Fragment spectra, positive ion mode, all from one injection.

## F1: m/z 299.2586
299.2590:100.0 <C18H35O3+ (precursor)>
282.2805:47.4
281.2476:26.4 <C18H33O2+ (loss of H2O)>
264.2421:9.5
263.2375:39.6 <C18H31O+ (loss of 2 H2O)>
254.2563:10.8
253.2531:67.8 <C17H33O+ (loss of CH2O2)>
245.2262:32.6 <C18H29+ (loss of 3 H2O)>
235.2406:16.3 <C17H31+ (loss of CH2O2 + H2O)>
193.1597:8.3
179.1429:11.1
165.1263:11.3
163.1489:8.8
142.1306:9.3
141.1272:98.1 <C9H17O+ (loss of C9H18O2)>
137.0968:8.9 <C9H13O+ (loss of C9H22O2)>
135.1154:8.9
133.1006:9.5 <C10H13+ (loss of C8H22O3)>
125.1313:11.4 <C9H17+ (loss of C9H18O3)>
123.1179:22.5
119.0851:8.6 <C9H11+ (loss of C9H24O3)>
111.1174:26.4 <C8H15+ (loss of C10H20O3)>
109.1022:19.0
107.0857:20.0 <C8H11+ (loss of C10H24O3)>
97.1015:40.3 <C7H13+>
95.0860:21.1 <C7H11+>
83.0861:36.3 <C6H11+>
81.0696:33.7 <C6H9+>
Call: Ion C18H35O3+, likely [M+H]+ of C18H34O3; structure open. Likely class: Fatty Acyls. Estimated probability 0.88. It comes off at 315 s.
Ranked candidates for C18H34O3 [M+H]+: 10-Oxooctadecanoic acid, CCCCCCCCC(=O)CCCCCCCCC(=O)O (0.26); FA 18:1+1O, CCCCCCCCC1OC1CCCCCCCC(=O)O (0.05); not listed (0.69)

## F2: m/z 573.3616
573.3616:100.0 <C28H54NaO10+ (precursor)>
571.3684:0.9
546.3393:0.6
545.3250:1.2 <C26H50NaO10+ (loss of C2H4)>
529.3333:1.3
516.3678:1.0
515.3553:5.6
363.1644:3.7 <C16H27O9+>
345.1514:0.8 <C14H26NaO8+>
331.2647:0.7
273.2553:0.6
257.2404:0.9
256.2317:1.1
255.2296:0.9
247.2095:0.8
228.2022:0.5
227.1977:1.5
135.1172:0.6 <C10H15+>
133.0846:1.0 <C6H13O3+>
121.0987:0.8
89.0608:0.9
87.0430:0.6 <C4H7O2+>
81.0680:0.5
79.0511:0.7
Call: Ion C28H54NaO10+, likely [M+Na]+ of C28H54O10; structure open. This scan alone may not settle the call. Estimated probability 0.88. It comes off at 315 s.
Ranked candidates for C28H54O10 [M+Na]+: CCCCCCCCCCCCCC(=O)OCCOCCOCCOCCOCCOCCOCC(=O)O (in silico) (0.18); not listed (0.82)

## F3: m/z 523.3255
523.3231:100.0 <C27H48NaO8+ (precursor)>
521.4169:8.3
521.3417:10.3
485.3962:3.7
464.2972:3.5
463.3048:11.2
403.2810:5.7
377.2111:3.9
347.2922:6.0 <C21H40NaO2+ (loss of C6H8O6)>
284.2690:13.7
283.2629:93.3 <C18H35O2+>
279.2339:3.8
227.1997:8.3 <C14H27O2+>
188.1024:3.9
177.1133:15.3
155.1084:3.4
139.1122:8.9 <C9H15O+>
135.1188:3.2
133.0866:20.1
121.0994:3.2
119.0861:3.6
115.0765:4.4
111.1184:3.1
97.1022:4.8
95.0835:6.1
89.0591:20.5
87.0437:4.9 <C4H7O2+>
81.0698:5.2 <C6H9+>
Call: Ion formula probably C27H48NaO8+. This scan alone may not settle the call. Estimated probability 0.73. It comes off at 330 s.
Ranked candidates for C27H48O8 [M+Na]+: 2,3-diacetyloxypropyl 12-acetyloxyoctadecanoate, CCCCCCC(CCCCCCCCCCC(=O)OCC(COC(C)=O)OC(C)=O)OC(C)=O (0.24); not listed (0.76)

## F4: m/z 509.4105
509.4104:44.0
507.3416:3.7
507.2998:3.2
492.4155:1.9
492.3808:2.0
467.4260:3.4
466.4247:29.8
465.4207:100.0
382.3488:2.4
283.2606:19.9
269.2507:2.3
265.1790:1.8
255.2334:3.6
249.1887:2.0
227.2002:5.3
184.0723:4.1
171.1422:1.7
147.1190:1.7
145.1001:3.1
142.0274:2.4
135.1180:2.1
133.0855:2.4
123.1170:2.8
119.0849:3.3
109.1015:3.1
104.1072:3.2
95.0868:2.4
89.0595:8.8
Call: Tentative formulas, best first: C33H53N2O2+ (score 0.64, explains 50%). The first would be C33H52N2O2 as [M+H]+. Assuming C33H53N2O2+: assigned ions: 465.4207 C32H53N2+, 227.2002 C14H27O2+. Neutral losses: CO2 to 465.4207. It comes off at 330 s.

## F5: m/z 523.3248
523.3237:100.0 <C27H48NaO8+ (precursor)>
521.4177:6.4
521.3380:8.6
464.3031:4.5
463.3036:11.7
404.2831:2.7
403.2764:5.0
377.2198:3.1
348.3018:6.2
347.2951:6.1 <C23H39O2+ (loss of C4H9NaO6)>
284.2671:8.6
283.2639:68.3 <C18H35O2+>
283.1797:3.3
239.2378:2.9 <C16H31O+>
177.1132:13.1
168.1059:3.1
133.0852:23.9
124.0844:6.4
123.1164:5.3 <C9H15+>
117.0918:5.4 <C6H13O2+>
111.1165:3.6 <C8H15+>
109.0998:3.7
97.1008:3.3 <C7H13+>
89.0591:33.3
87.0439:7.2 <C4H7O2+>
81.0680:3.8
80.0540:2.8
79.0540:3.1 <C6H7+>
Call: Ion formula probably C27H48NaO8+. This scan alone may not settle the call. Estimated probability 0.73. It comes off at 332 s.
Ranked candidates for C27H48O8 [M+Na]+: 2,3-diacetyloxypropyl 12-acetyloxyoctadecanoate, CCCCCCC(CCCCCCCCCCC(=O)OCC(COC(C)=O)OC(C)=O)OC(C)=O (0.24); not listed (0.76)

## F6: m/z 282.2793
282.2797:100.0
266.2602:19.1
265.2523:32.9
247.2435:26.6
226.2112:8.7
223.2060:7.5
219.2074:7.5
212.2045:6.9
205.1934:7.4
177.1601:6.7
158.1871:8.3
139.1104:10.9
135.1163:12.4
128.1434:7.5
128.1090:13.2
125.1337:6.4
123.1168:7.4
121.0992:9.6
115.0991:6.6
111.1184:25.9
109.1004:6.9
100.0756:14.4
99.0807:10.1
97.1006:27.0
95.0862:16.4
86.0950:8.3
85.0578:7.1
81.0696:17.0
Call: A weak lead: FA 18:1 amide, C18H35NO, [M+H]+. It comes off at 360 s.

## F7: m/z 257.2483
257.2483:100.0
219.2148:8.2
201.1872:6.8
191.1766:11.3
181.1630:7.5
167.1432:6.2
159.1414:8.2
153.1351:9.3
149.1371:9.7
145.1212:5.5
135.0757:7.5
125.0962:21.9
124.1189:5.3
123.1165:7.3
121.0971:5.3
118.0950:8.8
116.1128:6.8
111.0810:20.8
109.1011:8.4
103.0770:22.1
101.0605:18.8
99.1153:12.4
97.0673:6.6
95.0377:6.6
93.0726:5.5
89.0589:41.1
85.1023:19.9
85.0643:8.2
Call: Ion C16H33O2+, likely [M+H]+ of C16H32O2; structure open. It comes off at 393 s.

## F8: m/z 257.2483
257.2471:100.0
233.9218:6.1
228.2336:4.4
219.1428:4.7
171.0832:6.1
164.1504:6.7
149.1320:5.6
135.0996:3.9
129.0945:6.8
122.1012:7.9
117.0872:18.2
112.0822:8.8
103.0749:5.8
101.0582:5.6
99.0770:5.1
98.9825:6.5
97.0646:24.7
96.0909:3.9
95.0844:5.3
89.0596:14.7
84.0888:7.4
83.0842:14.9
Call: Ion C16H33O2+, likely [M+H]+ of C16H32O2; structure open. It comes off at 394 s.

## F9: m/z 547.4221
545.3667:2.6
544.8571:2.9
544.3588:7.8
395.2977:1.3
340.2723:1.3
312.2941:1.5
311.2916:16.5
309.2784:2.2
284.2696:1.2
283.2580:2.0
264.2706:1.6
256.2336:2.3
255.2323:8.4 <C16H31O2+>
229.2096:1.7
228.2066:12.9
227.2008:91.7 <C14H27O2+>
200.1733:1.8
177.1141:2.7
172.1410:9.9
171.1376:100.0 <C10H19O2+>
149.1391:1.2
147.0639:1.2
143.1068:3.7
127.1111:1.3
117.0871:2.1
117.0659:1.2
89.0590:1.5
83.0868:2.9
Call: [M+H]+ of C30H58O8; a weak lead is CCCCCCCCCCCC(=O)OCCOCCOCCOCCOCCOC(=O)CCCCCCC or something close to it. Likely class: Glycerolipids. Estimated probability 0.68. It comes off at 417 s.
Ranked candidates for C30H58O8 [M+H]+: CCCCCCCCCCCC(=O)OCCOCCOCCOCCOCCOC(=O)CCCCCCC (0.68); CCCCCCCCCCCC(=O)OCCOCCOCCOCCOCCOC(=O)C(CC)CCCC (0.08); not listed (0.24)

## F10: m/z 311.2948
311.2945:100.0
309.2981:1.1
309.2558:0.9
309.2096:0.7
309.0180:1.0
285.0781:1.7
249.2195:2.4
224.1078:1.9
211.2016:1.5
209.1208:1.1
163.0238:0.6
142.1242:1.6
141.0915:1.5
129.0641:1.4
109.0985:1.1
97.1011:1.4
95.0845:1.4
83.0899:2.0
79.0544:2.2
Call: Ion C20H39O2+, likely [M+H]+ of C20H38O2; structure open. It comes off at 420 s.

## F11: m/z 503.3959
311.2966:6.0
229.2090:1.9
228.2028:12.5
227.2011:100.0 <C14H27O2+>
199.1703:11.0
172.1416:8.0
171.1386:95.6 <C10H19O2+>
109.1000:1.0
95.0866:1.2
Call: [M+H]+ of C28H54O7; a weak lead is CCCCCCCCCCCC(=O)OCCOCCOCCOCCOC(=O)CCCCCCC or something close to it. Estimated probability 0.67. It comes off at 424 s.
Ranked candidates for C28H54O7 [M+H]+: CCCCCCCCCCCC(=O)OCCOCCOCCOCCOC(=O)CCCCCCC (0.67); not listed (0.33)

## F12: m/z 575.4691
575.4685:9.8 <C36H63O5+ (precursor)>
573.4193:9.4
572.4310:6.8
559.4760:6.3
558.4584:14.6
557.4586:59.9 <C36H61O4+ (loss of H2O)>
475.3777:18.2 <C30H51O4+ (loss of C6H12O)>
461.3611:6.0 <C29H49O4+ (loss of C7H14O)>
404.3634:5.8
403.3576:16.3 <C27H47O2+ (loss of C9H16O3)>
389.3401:9.1 <C26H45O2+ (loss of C10H18O3)>
312.2985:16.0
311.2941:100.0 <C20H39O2+>
305.2487:6.5 <C20H33O2+>
291.2342:26.3
279.2316:13.5 <C18H31O2+>
265.2165:11.2 <C17H29O2+>
175.1484:9.0 <C13H19+>
173.1295:6.3
161.1313:8.0 <C12H17+>
131.0864:12.3
123.1154:6.7
119.0868:11.3
109.1015:6.7 <C8H13+>
95.0863:21.9 <C7H11+>
93.0700:8.1 <C7H9+>
83.0853:6.4 <C6H11+>
81.0684:15.3
Call: Ion formula probably C36H63O5+. Estimated probability 0.59. It comes off at 425 s.

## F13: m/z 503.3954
500.4099:2.1
485.4144:1.2
344.2783:1.1
312.2965:1.5
311.2946:9.1 <C20H39O2+ (loss of C8H16O5)>
310.2855:1.3
309.2782:1.9
283.2704:2.2
228.2056:13.0
227.2005:100.0 <C14H27O2+>
199.1702:5.3
172.1408:7.5
171.1382:97.6 <C10H19O2+>
155.0098:1.0
143.1078:2.7
123.1195:1.1
114.0607:1.3
105.0689:1.0
95.0894:2.3
85.1014:1.2
81.9492:1.2
Call: [M+H]+ of C28H54O7; a weak lead is CCCCCCCCCCCC(=O)OCCOCCOCCOCCOC(=O)CCCCCCC or something close to it. Estimated probability 0.67. It comes off at 426 s.
Ranked candidates for C28H54O7 [M+H]+: CCCCCCCCCCCC(=O)OCCOCCOCCOCCOC(=O)CCCCCCC (0.67); not listed (0.33)

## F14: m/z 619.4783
340.3301:2.7
339.3268:16.1 <C22H43O2+>
255.2308:1.0
228.2046:14.2
227.2008:100.0 <C14H27O2+>
200.1723:10.2
199.1694:97.7 <C12H23O2+>
171.1374:1.6
133.0858:1.2
95.0848:2.1
89.0583:1.1
85.1006:1.5
81.0692:1.1
Call: Ion formula probably C34H67O9+. This ion alone may not settle the call. Estimated probability 0.85. It comes off at 437 s.

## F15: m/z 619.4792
339.3247:5.0 <C22H43O2+>
255.2337:3.2
228.2044:13.4
227.2011:100.0 <C14H27O2+>
201.1777:1.0
200.1732:11.4
199.1700:93.8 <C12H23O2+>
171.1387:2.6
95.0860:1.8
85.1003:1.0
Call: Ion formula probably C34H67O9+. This ion alone may not settle the call. Estimated probability 0.84. It comes off at 437 s.

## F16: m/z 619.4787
339.3276:2.5
256.2347:3.3
255.2318:18.8 <C16H31O2+>
229.2071:1.4
228.2032:14.3
227.2008:100.0 <C14H27O2+>
200.1729:11.6
199.1693:97.3 <C12H23O2+>
172.1425:1.3
171.1378:16.4 <C10H19O2+>
95.0851:1.6
85.1004:1.2
Call: Ion formula probably C34H67O9+. This ion alone may not settle the call. Estimated probability 0.79. It comes off at 438 s.

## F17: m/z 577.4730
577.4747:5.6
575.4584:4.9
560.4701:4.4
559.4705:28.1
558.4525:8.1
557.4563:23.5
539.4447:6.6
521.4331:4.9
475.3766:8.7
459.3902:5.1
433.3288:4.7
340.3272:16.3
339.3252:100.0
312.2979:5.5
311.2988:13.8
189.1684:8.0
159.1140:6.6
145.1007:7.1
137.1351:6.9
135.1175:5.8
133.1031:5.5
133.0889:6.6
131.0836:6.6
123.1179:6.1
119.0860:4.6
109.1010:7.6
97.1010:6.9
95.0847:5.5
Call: By mass alone: 145.1007 C11H13+, 135.1175 C10H15+, 109.1010 C8H13+, 97.1010 C7H13+, 95.0847 C7H11+. It comes off at 442 s.

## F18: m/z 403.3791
386.3157:4.7
203.0905:4.7
202.1822:4.1
200.1311:4.8
200.0602:4.1
191.1787:5.0 <C14H23+>
163.1504:5.1
161.0388:4.1
155.1618:5.1
152.1075:11.3
151.1445:5.4
151.0959:97.1 <C6H15O4+>
151.0639:3.7
148.1125:4.1
141.1666:4.2
135.8913:5.4
134.0886:4.8
133.0862:36.7
129.0161:5.0
121.0994:4.7
113.1334:6.3
107.0688:13.5
99.1069:5.0
97.0996:4.1
90.0666:4.4
89.0598:100.0
86.1178:4.8
85.1000:26.9 <C6H13+>
Call: Ion C24H51O4+, likely [M+H]+ of C24H50O4; structure open. This scan alone may not settle the call. Estimated probability 0.87. It comes off at 444 s.
Ranked candidates for C24H50O4 [M+H]+: 2-[2-(2-octadecoxyethoxy)ethoxy]ethanol, CCCCCCCCCCCCCCCCCCOCCOCCOCCO (0.31); not listed (0.69)

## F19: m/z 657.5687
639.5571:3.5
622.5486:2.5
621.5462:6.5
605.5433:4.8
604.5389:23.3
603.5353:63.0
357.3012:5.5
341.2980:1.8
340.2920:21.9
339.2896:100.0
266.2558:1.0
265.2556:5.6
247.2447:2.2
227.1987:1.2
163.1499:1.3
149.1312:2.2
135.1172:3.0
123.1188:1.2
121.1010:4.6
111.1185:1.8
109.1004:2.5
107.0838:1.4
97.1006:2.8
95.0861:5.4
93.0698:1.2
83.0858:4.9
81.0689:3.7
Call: Tentative formulas, best first: C39H77O7+ (score 0.88, explains 79%). The first would be C39H76O7 as [M+H]+. Assuming C39H77O7+: peaks explained: 621.5462 C39H73O5+, 603.5353 C39H71O4+, 357.3012 C21H41O4+, 339.2896 C21H39O3+, 121.1010 C9H13+, 95.0861 C7H11+, 83.0858 C6H11+. Neutral losses: 3 H2O to 603.5353. It comes off at 451 s.

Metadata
Organism: Homo sapiens
Acquired on: maXis
Preparation in this study: Fecal swabs extracted in 90% ethanol with sonication, dried and resuspended; reverse-phase C18 UHPLC with water/acetonitrile and 0.1% formic acid, Bruker Impact HD qTOF, data-dependent MS/MS.
Run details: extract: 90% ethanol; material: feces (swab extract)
Project: AMG 500 09202016
Tags: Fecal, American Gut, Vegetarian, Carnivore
